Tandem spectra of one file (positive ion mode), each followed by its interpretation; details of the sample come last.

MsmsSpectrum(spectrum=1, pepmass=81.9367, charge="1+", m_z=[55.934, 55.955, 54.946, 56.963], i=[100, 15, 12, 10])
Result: Reads as inorganic or metal-containing ion. This scan alone may not settle the call. Elutes at 0.2 min.

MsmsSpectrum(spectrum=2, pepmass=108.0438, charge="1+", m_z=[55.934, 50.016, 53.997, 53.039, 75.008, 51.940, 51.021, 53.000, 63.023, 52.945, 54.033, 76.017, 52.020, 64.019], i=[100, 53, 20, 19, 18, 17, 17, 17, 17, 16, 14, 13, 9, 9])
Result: C6H6NO+; most likely C6H5NO as [M+H]+. No structure assigned. Much of the strong signal is not assigned to this ion. Elutes at 0.4 min.

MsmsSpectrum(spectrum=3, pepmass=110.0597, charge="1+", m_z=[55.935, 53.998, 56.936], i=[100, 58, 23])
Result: C6H8NO+; most likely C6H7NO as [M+H]+. No structure assigned. Much of the strong signal is not assigned to this ion. Elutes at 0.4 min.

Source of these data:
Species: Antarctic bacteria
Acquired on: Agilent QTOF
Medium: IMA
Dataset: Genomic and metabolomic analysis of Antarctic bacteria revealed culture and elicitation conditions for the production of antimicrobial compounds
Tags: Metabolome, Antarctic, Bacteria
